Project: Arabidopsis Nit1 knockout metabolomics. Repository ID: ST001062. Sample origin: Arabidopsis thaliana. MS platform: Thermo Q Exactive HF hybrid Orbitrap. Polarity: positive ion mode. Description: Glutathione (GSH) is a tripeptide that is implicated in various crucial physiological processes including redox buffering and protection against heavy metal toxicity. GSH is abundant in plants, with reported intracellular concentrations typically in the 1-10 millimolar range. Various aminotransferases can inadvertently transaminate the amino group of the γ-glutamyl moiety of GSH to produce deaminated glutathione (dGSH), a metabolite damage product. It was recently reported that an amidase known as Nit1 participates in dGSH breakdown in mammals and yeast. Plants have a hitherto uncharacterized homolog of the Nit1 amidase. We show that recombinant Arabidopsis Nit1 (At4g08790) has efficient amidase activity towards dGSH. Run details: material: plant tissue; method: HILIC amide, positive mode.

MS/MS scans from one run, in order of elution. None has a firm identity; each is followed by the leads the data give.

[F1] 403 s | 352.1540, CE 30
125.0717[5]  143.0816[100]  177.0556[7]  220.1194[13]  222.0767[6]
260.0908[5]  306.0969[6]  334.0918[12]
Low-mass fragments fit 143.0816 C6H11N2O2+. Tentative formulas, best first: C16H23ClN5O2+ (63% of fragment height). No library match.

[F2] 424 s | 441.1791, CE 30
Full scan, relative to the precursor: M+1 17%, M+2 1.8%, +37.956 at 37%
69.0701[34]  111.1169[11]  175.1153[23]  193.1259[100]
Low-mass fragments fit 111.1169 C8H15+, 69.0701 C5H9+. Tentative formulas, best first: C18H33O10S+ (100% of fragment height). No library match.

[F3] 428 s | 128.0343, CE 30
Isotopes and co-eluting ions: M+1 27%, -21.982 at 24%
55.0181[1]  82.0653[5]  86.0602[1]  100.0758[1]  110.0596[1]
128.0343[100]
Low-mass fragments fit 55.0181 C3H3O+. Formula: undetermined. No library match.

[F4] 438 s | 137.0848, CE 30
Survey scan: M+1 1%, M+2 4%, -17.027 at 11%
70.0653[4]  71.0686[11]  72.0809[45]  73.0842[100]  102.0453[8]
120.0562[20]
Low-mass fragments fit 72.0809 C4H10N+. Formula: undetermined. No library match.

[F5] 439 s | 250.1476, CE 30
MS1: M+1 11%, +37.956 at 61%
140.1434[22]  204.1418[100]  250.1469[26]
[M+H]+ of C11H23NO3S; best candidate, uncertain: (9-amino-9-carboxynonyl)-methyl-oxidosulfanium, C[S+]([O-])CCCCCCCCC(N)C(=O)O. Likely class: Carboxylic acids and derivatives.
Possible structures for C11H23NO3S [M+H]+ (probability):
  (9-amino-9-carboxynonyl)-methyl-oxidosulfanium, C[S+]([O-])CCCCCCCCC(N)C(=O)O, p=0.51
  N-hydroxyhexahomomethionine, CSCCCCCCCCC(NO)C(=O)O, p=0.03
  other, p=0.46
Annotated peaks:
  m/z 140.1434 C9H18N+ (C2H6O3S lost)
  m/z 204.1418 C10H22NOS+ (CH2O2 lost)
  m/z 250.1469 precursor

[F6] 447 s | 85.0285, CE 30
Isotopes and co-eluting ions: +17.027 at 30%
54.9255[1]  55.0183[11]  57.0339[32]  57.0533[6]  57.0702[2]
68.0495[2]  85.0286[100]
Ion formula C4H5O2+; adduct and structure open. This scan alone may not settle the call.
Annotated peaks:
  m/z 55.0183 C3H3O+ (CH2O lost)
  m/z 57.0339 C3H5O+ (CO lost)
  m/z 85.0286 precursor

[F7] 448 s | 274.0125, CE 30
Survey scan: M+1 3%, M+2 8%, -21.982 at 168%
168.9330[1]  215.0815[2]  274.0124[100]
Ion formula C6H14KNNaO5S+; adduct and structure open. Another ion of the same compound would help confirm this.

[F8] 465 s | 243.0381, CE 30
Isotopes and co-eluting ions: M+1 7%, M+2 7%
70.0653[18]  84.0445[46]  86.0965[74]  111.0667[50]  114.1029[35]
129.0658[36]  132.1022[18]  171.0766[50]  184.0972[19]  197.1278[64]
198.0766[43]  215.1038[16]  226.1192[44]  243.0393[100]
Ion formula C7H12KN2O5+; adduct and structure open. Another ion of the same compound would help confirm this.
